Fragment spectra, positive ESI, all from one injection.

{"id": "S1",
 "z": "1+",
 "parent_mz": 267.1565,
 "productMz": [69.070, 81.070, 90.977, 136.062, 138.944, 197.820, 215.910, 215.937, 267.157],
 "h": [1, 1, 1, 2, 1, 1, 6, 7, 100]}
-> By mass alone: 136.062 C5H6N5+, 81.070 C6H9+, 69.070 C5H9+. Elutes at 545 s. Energy setting: 40.

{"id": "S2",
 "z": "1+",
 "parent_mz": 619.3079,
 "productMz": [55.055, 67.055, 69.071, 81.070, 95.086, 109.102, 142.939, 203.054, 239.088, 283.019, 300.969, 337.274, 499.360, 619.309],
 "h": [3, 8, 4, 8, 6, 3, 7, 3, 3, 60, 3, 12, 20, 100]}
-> By mass alone: 95.086 C7H11+, 81.070 C6H9+, 69.071 C5H9+, 67.055 C5H7+, 55.055 C4H7+. The spectrum may be mixed. Elutes at 538 s. Energy setting: 40.

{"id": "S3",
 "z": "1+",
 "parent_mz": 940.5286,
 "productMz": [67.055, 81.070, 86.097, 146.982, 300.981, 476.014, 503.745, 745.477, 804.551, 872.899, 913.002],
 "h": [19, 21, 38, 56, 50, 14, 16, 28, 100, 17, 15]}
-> By mass alone: 86.097 C5H12N+, 81.070 C6H9+, 67.055 C5H7+. Elutes at 541 s. Energy setting: 40.

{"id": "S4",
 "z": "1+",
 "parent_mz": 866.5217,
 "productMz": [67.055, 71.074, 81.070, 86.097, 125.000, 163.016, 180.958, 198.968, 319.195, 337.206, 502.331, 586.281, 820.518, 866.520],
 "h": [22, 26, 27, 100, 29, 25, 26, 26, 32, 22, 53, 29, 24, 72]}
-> Mass differences fit CH2O2 to 820.518. By mass alone: 86.097 C5H12N+, 81.070 C6H9+, 67.055 C5H7+. Elutes at 541 s. Energy setting: 40.

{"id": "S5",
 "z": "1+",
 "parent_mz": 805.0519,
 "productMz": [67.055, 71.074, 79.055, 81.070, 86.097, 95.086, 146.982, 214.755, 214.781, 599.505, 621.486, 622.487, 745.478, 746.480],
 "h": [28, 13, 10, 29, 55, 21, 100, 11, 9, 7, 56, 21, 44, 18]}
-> By mass alone: 95.086 C7H11+, 86.097 C5H12N+, 81.070 C6H9+, 79.055 C6H7+, 67.055 C5H7+. The spectrum may be mixed. Elutes at 539 s. Energy setting: 40.

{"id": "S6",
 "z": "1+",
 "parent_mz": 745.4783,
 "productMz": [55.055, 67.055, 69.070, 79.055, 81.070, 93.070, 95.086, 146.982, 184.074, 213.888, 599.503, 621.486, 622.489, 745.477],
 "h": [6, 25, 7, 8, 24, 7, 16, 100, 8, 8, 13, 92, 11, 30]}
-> By mass alone: 95.086 C7H11+, 93.070 C7H9+, 81.070 C6H9+, 79.055 C6H7+, 69.070 C5H9+, 67.055 C5H7+, 55.055 C4H7+. Elutes at 539 s. Energy setting: 40.

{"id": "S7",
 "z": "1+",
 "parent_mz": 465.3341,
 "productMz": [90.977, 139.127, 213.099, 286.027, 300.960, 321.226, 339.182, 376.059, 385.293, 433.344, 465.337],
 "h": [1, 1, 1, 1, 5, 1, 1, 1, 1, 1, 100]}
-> Ion formula C29H46NaO3+; adduct and structure open. This ion alone may not settle the call. Elutes at 542 s. Energy setting: 40.

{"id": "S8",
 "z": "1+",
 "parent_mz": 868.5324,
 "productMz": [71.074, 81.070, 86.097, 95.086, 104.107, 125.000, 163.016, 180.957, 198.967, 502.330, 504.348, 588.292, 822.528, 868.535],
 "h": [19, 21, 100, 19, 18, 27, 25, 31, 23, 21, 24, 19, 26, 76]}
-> Mass differences fit CH2O2 to 822.528. By mass alone: 104.107 C5H14NO+, 95.086 C7H11+, 86.097 C5H12N+, 81.070 C6H9+. Elutes at 538 s. Energy setting: 40.

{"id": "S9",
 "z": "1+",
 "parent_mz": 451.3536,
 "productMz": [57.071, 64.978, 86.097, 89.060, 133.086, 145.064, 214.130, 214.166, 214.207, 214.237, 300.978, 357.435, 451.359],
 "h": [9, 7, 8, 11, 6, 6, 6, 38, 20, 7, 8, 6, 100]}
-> By mass alone: 133.086 C6H13O3+, 89.060 C4H9O2+, 86.097 C5H12N+, 57.071 C4H9+. Elutes at 541 s. Energy setting: 40.

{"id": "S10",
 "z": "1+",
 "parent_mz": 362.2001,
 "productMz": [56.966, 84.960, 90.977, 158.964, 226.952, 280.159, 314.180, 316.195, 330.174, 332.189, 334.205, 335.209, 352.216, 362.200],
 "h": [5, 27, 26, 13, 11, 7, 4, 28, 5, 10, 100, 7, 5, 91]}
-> Likely calcium adduct ion: CaC16H35N2O2Cl+. Confidence 0.57. Elutes at 539 s. Energy setting: 40.

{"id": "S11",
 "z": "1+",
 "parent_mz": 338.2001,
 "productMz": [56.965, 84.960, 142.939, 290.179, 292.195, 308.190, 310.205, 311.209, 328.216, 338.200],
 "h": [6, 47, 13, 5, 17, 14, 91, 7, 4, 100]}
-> Mass differences fit CO to 310.205, CH2O to 308.190, CH2O2 to 292.195. Elutes at 545 s. Energy setting: 40.

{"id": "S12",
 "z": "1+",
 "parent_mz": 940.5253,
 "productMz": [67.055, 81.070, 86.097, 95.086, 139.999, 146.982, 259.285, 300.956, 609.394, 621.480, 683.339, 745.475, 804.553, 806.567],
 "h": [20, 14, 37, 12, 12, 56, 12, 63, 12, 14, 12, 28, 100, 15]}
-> By mass alone: 95.086 C7H11+, 86.097 C5H12N+, 81.070 C6H9+, 67.055 C5H7+. Elutes at 542 s. Energy setting: 40.

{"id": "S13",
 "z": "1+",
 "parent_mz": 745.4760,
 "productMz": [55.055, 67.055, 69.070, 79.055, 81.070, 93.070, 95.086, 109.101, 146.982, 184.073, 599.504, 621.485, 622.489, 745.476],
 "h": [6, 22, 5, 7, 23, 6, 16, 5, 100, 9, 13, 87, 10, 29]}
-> By mass alone: 109.101 C8H13+, 95.086 C7H11+, 93.070 C7H9+, 81.070 C6H9+, 79.055 C6H7+, 69.070 C5H9+, 67.055 C5H7+, 55.055 C4H7+. Elutes at 539 s. Energy setting: 40.

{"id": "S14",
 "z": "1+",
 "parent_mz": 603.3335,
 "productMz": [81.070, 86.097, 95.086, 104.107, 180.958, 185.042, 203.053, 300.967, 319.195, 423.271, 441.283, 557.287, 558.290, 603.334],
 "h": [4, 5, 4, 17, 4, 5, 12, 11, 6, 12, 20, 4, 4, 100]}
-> Mass differences fit C6H10O5 to 441.283, C6H12O6 to 423.271. By mass alone: 104.107 C5H14NO+, 95.086 C7H11+, 86.097 C5H12N+, 81.070 C6H9+. Elutes at 542 s. Energy setting: 40.

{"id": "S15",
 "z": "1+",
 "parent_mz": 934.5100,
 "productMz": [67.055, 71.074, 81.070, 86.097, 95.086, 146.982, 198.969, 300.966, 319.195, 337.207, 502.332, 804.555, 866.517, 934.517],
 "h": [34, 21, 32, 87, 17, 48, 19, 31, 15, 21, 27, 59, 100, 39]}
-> By mass alone: 95.086 C7H11+, 86.097 C5H12N+, 81.070 C6H9+, 67.055 C5H7+. Elutes at 543 s. Energy setting: 40.

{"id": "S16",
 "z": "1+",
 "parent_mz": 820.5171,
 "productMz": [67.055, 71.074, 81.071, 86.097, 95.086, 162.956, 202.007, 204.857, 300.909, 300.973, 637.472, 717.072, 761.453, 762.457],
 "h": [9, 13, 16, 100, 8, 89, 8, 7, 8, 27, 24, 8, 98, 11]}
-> By mass alone: 95.086 C7H11+, 86.097 C5H12N+, 81.071 C6H9+, 67.055 C5H7+. Elutes at 539 s. Energy setting: 40.

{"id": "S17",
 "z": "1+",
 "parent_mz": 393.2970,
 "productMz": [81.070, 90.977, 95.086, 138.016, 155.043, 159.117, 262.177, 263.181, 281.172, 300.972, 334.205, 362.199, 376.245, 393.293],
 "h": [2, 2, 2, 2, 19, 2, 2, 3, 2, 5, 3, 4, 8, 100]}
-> By mass alone: 159.117 C12H15+, 95.086 C7H11+, 81.070 C6H9+. The spectrum may be mixed. Elutes at 543 s. Energy setting: 40.

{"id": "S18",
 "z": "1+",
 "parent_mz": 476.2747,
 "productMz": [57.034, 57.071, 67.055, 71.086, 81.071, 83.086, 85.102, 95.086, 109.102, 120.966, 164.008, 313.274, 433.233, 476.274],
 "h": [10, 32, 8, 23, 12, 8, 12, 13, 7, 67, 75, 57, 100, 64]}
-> Ion C21H44NNaO7P+, likely [M+Na]+ of C21H44NO7P; structure open. Likely class: Glycerophospholipids. Confidence 0.98. Elutes at 545 s. Energy setting: 40.
Fragment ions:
57.034 C3H5O+
57.071 C4H9+
67.055 C5H7+
71.086 C5H11+
81.071 C6H9+
83.086 C6H11+
85.102 C6H13+
95.086 C7H11+
109.102 C8H13+
164.008 C2H8NNaO4P+
313.274 C19H37O3+ (C2H7NNaO4P lost)
433.233 C19H39NaO7P+ (C2H5N lost)
476.274 precursor

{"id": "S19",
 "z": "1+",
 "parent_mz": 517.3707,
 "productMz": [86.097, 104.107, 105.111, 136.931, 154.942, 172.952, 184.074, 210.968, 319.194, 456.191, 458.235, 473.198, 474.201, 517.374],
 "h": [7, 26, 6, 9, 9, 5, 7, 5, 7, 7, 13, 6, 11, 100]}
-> By mass alone: 104.107 C5H14NO+, 86.097 C5H12N+. The spectrum may be mixed. Elutes at 539 s. Energy setting: 40.

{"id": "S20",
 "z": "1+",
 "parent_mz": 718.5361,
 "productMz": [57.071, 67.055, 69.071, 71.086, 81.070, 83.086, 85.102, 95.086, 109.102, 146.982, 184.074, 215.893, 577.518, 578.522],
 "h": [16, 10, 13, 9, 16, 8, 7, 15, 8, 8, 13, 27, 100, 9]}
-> Ion formula C39H77NO8P+; adduct and structure open. This scan alone may not settle the call. Elutes at 541 s. Energy setting: 40.

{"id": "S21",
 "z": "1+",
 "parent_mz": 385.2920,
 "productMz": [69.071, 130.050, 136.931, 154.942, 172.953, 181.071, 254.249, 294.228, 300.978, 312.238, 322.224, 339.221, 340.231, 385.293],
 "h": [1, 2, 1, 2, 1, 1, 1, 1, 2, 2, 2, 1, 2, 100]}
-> Mass differences fit C3H9NO2 to 294.228. By mass alone: 130.050 C5H8NO3+, 69.071 C5H9+. Elutes at 542 s. Energy setting: 40.

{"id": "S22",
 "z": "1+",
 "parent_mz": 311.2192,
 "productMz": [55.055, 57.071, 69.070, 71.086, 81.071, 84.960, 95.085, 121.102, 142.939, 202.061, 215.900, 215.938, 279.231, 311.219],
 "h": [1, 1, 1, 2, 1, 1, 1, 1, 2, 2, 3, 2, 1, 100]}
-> Tentative composition C16H32NaO4+. This spectrum alone may not be enough to confirm it. Elutes at 545 s. Energy setting: 40.

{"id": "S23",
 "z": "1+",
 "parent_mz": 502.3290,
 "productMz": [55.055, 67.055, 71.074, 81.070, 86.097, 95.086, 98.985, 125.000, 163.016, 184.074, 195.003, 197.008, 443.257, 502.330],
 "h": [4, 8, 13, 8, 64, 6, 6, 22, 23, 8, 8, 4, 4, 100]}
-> Ion C26H49NO6P+, likely [M+H]+ of C26H48NO6P; structure open. Likely class: Glycerophospholipids. Confidence 0.72. Elutes at 544 s. Energy setting: 40.
Fragment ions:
55.055 C4H7+
67.055 C5H7+
81.070 C6H9+
86.097 C5H12N+
95.086 C7H11+
98.985 H4O4P+
125.000 C2H6O4P+
163.016 C5H8O4P+
184.074 C5H15NO4P+
443.257 C23H40O6P+ (C3H9N lost)
502.330 precursor

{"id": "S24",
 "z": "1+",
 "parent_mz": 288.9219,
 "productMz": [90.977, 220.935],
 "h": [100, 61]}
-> Reads as inorganic or metal-containing ion. This scan alone may not settle the call. Confidence 0.78. Elutes at 544 s. Energy setting: 40.

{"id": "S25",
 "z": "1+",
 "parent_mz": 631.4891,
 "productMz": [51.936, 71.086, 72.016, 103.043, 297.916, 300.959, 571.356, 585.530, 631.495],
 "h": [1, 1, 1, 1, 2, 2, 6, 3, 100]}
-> Tentative composition C37H68NaO6+. This scan alone may not settle the call. Elutes at 542 s. Energy setting: 40.

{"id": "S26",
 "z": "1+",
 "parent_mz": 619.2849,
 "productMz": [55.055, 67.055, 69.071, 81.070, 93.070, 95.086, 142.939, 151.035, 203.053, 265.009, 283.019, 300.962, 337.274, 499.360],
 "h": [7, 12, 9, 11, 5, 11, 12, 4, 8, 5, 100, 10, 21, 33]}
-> Tentatively the lipid LPI 18:2 (C27H49O12P, [M+Na]+). Confidence 0.53. Elutes at 539 s. Energy setting: 40.
Fragment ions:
55.055 C4H7+
67.055 C5H7+
69.071 C5H9+
81.070 C6H9+
93.070 C7H9+
95.086 C7H11+
203.053 C6H12NaO6+
265.009 C6H11NaO8P+
283.019 C6H13NaO9P+

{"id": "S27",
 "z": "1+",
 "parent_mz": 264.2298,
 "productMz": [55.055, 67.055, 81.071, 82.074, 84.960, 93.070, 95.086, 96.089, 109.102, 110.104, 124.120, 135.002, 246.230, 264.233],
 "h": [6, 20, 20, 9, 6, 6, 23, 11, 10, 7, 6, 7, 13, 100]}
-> By mass alone: 55.055 C4H7+. Elutes at 543 s. Energy setting: 40.

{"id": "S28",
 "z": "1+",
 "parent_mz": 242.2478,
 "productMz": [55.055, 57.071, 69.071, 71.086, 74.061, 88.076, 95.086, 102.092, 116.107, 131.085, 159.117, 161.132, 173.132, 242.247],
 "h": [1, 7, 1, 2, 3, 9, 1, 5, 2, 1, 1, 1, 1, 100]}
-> Tentatively Pentadecanamide, CCCCCCCCCCCCCCC(N)=O or a related isomer (C15H31NO, [M+H]+). Likely class: Fatty Acyls. Confidence 0.52. Elutes at 540 s. Energy setting: 40.
Fragment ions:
55.055 C4H7+ (C11H25NO lost)
57.071 C4H9+ (C11H23NO lost)
69.071 C5H9+ (C10H23NO lost)
71.086 C5H11+ (C10H21NO lost)
74.061 C3H8NO+ (C12H24 lost)
88.076 C4H10NO+ (C11H22 lost)
95.086 C7H11+ (C8H21NO lost)
102.092 C5H12NO+ (C10H20 lost)
116.107 C6H14NO+ (C9H18 lost)
242.247 precursor
Structure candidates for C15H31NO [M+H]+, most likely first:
Pentadecanamide, CCCCCCCCCCCCCCC(N)=O: 29%
none of these: 71%

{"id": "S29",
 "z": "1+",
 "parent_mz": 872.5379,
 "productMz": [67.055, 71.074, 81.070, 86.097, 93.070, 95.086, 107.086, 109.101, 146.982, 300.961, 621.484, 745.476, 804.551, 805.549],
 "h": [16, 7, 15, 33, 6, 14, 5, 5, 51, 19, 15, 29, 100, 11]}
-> By mass alone: 95.086 C7H11+, 93.070 C7H9+, 86.097 C5H12N+, 81.070 C6H9+, 67.055 C5H7+. Elutes at 540 s. Energy setting: 40.

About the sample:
Organism: Triticum aestivum
Mass spectrometer: Thermo Q Exactive HF-X Orbitrap
This injection: extract: 80% methanol; method: positive polarity, C18; strain: Zhengmai 7698; material: grain; sample source: wheat grains; chromatography: Reversed phase; Thermo Hypersil GOLD C18 (100 x 2.1mm, 1.9um)
Dataset: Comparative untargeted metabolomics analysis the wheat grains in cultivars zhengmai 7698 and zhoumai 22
